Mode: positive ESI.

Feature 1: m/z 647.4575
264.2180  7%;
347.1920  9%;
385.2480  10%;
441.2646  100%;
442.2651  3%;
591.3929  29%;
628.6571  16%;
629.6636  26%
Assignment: Tentative composition C42H64O3P+. This scan alone may not settle the call. Observed at 1489 s.

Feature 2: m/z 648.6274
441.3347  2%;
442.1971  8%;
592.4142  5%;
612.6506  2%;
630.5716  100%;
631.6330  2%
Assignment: Composition C42H82NO3+; not identified further. This scan alone may not settle the call. Some main peaks are unassigned, so the spectrum may be mixed. Observed at 1477 s.

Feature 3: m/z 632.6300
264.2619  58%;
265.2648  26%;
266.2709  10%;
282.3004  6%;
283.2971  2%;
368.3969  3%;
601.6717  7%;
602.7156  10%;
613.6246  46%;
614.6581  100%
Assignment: Reads as inorganic or metal-containing ion. This scan alone may not settle the call. Observed at 1468 s.

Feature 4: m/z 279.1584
149.0232  100% "C8H5O3+";
262.1800  3%
Assignment: Ion C16H23O4+, likely [M+H]+ of C16H22O4; structure open. Observed at 1472 s.
Chance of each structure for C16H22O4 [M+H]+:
- Dibutyl phthalate, CCCCOC(=O)c1ccccc1C(=O)OCCCC, p=0.27
- Diisobutyl phthalate, CC(C)COC(=O)c1ccccc1C(=O)OCC(C)C, p=0.08
- Octyl hydrogen phthalate, CCCCCCCCOC(=O)c1ccccc1C(=O)O, p=0.07
- none of these, p=0.58

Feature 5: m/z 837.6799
146.9818  10% "C2H5NaO4P+";
614.6229  2%;
632.6341  2%;
654.6159  100%;
778.6081  43% "C44H86NNaO6P+"
Assignment: Likely the lipid SM 42:1;O2 (C47H95N2O6P, [M+Na]+). Observed at 1480 s.

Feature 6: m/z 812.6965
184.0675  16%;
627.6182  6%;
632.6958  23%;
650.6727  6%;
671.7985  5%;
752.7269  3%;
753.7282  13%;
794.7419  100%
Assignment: Composition C48H94NO8+; not identified further. This scan alone may not settle the call. Some main peaks are unassigned, so the spectrum may be mixed. Observed at 1475 s.

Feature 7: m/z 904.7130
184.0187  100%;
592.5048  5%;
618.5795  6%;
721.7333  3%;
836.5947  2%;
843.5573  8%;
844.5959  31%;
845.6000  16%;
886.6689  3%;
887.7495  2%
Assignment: Tentative composition C54H99NO7P+. This scan alone may not settle the call. Some main peaks are unassigned, so the spectrum may be mixed. Observed at 1445 s.

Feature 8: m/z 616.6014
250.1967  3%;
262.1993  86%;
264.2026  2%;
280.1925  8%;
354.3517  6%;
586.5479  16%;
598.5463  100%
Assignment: Composition C41H78NO2+; not identified further. This scan alone may not settle the call. Some main peaks are unassigned, so the spectrum may be mixed. Observed at 1450 s.

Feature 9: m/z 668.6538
95.0852  3%;
109.1009  2%;
252.2684  4% "C17H34N+";
264.2685  34% "C18H34N+";
265.2525  13% "C18H33O+";
282.2789  54% "C18H36NO+";
283.2629  4% "C18H35O2+";
300.2896  58% "C18H38NO2+";
311.2943  4%;
318.3001  24% "C18H40NO3+";
368.3883  17% "C24H50NO+";
632.6336  20% "C42H82NO2+";
650.6437  100% "C42H84NO3+"
Assignment: Likely the lipid Cer 42:0;O3 (C42H85NO4, [M+H]+). Observed at 1488 s.

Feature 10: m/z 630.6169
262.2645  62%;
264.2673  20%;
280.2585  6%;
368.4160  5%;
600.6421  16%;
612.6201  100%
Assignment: Tentative composition C42H80NO2+. This scan alone may not settle the call. Some main peaks are unassigned, so the spectrum may be mixed. Observed at 1474 s.

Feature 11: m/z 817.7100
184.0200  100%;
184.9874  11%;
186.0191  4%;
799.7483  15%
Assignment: Tentative composition C47H98N2O6P+. This scan alone may not settle the call. Observed at 1474 s.

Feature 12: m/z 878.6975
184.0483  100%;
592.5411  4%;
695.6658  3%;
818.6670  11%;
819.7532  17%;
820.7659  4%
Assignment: Tentative composition C52H97NO7P+. Observed at 1447 s.

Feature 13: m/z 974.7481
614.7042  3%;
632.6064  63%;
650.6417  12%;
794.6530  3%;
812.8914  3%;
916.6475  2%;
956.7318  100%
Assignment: Tentative composition C54H104NO13+. Observed at 1442 s.

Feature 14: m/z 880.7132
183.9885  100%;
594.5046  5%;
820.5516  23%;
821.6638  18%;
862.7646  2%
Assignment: Tentative composition C52H99NO7P+. This scan alone may not settle the call. Observed at 1497 s.

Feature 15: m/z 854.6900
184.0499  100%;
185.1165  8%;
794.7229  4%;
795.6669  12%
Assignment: Tentative composition C50H95NO7P+. The selected precursor is its M+2 isotope peak. Observed at 1447 s.

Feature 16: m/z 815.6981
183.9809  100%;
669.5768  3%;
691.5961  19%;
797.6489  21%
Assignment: Tentative composition C47H96N2O6P+. Observed at 1444 s.

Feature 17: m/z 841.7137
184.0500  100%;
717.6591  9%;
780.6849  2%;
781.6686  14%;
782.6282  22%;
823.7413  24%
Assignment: Likely the lipid SM 44:2;O2 (C49H97N2O6P, [M+H]+). This scan alone may not settle the call. Observed at 1453 s.

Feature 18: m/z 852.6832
184.0312  100%;
566.4406  3%;
792.6255  12% "C47H87NO6P+";
793.6271  8%;
852.6832  33% "C50H95NO7P+ precursor"
Assignment: Likely the lipid PC O-42:4 (C50H94NO7P, [M+H]+). This scan alone may not settle the call. Observed at 1442 s.

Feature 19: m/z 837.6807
146.9818  10% "C2H5NaO4P+";
614.6232  2%;
632.6343  3%;
654.6159  100%;
778.6080  45% "C44H86NNaO6P+";
837.6799  5% "C47H95N2NaO6P+ precursor"
Assignment: Likely the lipid SM 42:1;O2 (C47H95N2O6P, [M+Na]+). Observed at 1451 s.

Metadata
Species: Homo sapiens
MS platform: LTQ Velos ETD
Study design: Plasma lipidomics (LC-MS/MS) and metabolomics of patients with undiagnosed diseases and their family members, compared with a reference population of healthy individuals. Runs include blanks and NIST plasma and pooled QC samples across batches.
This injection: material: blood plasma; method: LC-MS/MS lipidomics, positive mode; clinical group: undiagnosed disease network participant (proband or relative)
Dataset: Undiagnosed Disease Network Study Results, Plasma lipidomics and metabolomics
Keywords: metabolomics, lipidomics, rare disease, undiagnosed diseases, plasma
